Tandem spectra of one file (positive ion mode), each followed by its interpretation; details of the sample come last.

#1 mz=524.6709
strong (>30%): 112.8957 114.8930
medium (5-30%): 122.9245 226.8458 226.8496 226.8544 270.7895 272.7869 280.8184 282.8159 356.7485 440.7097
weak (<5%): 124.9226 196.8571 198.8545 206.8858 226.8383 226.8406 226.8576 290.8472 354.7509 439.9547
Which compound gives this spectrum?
Likely inorganic or metal-containing ion. Confidence 0.80. CE 30.

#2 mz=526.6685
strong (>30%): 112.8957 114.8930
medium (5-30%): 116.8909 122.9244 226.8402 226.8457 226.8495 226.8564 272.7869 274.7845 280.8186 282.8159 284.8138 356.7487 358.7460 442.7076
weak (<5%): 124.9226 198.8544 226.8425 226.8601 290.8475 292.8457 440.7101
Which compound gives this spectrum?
Likely inorganic or metal-containing ion. Confidence 0.65. CE 30.

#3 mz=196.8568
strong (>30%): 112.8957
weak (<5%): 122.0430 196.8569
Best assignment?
Likely inorganic or metal-containing ion. Confidence 0.65. CE 30.

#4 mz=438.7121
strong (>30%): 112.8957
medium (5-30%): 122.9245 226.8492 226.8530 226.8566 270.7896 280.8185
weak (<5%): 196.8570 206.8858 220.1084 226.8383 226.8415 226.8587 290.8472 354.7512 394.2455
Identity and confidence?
Likely inorganic or metal-containing ion. Confidence 0.65. CE 30.

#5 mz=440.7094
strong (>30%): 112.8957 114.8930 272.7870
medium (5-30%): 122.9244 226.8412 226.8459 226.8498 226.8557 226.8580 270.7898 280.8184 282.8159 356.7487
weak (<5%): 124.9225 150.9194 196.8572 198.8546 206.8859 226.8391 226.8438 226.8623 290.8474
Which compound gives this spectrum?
Likely inorganic or metal-containing ion. Confidence 0.80. CE 30.

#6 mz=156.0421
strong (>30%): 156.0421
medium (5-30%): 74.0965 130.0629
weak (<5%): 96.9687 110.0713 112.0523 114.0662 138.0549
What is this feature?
Precursor loses CO2 to 112.0523, C3H9N to 96.9687. CE 30.

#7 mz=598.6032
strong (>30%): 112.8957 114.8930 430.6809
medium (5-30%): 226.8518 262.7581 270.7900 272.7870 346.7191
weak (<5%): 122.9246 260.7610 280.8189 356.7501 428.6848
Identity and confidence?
Likely inorganic or metal-containing ion. Confidence 0.65. CE 30.

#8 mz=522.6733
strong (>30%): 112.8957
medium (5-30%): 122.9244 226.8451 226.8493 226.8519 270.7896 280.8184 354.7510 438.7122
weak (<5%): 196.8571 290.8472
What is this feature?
Likely inorganic or metal-containing ion. Confidence 0.80. CE 30.

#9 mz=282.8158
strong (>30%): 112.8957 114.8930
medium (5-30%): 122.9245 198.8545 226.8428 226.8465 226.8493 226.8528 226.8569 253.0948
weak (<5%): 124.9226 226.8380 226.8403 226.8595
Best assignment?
Likely inorganic or metal-containing ion. Confidence 0.80. CE 30.

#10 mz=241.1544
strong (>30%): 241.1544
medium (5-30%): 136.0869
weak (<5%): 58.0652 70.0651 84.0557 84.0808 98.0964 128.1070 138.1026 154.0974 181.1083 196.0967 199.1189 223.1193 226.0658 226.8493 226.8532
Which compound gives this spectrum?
Tentative composition C12H21N2O3+. The call may need more than this one scan. CE 30.

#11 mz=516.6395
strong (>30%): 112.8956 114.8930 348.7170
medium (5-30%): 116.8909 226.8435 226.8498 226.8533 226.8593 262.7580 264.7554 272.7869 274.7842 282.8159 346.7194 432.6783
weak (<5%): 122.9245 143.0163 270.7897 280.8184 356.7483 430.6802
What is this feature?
Likely inorganic or metal-containing ion. Confidence 0.80. CE 30.

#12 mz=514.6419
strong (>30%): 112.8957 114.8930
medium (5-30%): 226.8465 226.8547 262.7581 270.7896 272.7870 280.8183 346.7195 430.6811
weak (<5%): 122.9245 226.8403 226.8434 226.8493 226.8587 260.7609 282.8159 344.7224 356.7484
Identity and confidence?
Likely inorganic or metal-containing ion. Confidence 0.80. CE 30.

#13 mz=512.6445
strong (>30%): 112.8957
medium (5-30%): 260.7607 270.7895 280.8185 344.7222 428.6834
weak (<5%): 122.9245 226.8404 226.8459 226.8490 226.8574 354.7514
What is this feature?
Likely inorganic or metal-containing ion. Confidence 0.80. CE 30.

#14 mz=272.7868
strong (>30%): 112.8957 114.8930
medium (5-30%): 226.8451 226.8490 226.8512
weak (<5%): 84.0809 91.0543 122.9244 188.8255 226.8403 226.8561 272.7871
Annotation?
Likely inorganic or metal-containing ion. Confidence 0.80. CE 30.

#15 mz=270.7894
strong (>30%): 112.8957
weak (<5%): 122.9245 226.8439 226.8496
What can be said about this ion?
Likely inorganic or metal-containing ion. Confidence 0.80. CE 30.

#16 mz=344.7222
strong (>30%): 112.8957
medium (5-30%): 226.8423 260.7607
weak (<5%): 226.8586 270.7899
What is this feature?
Likely inorganic or metal-containing ion. Confidence 0.65. CE 30.
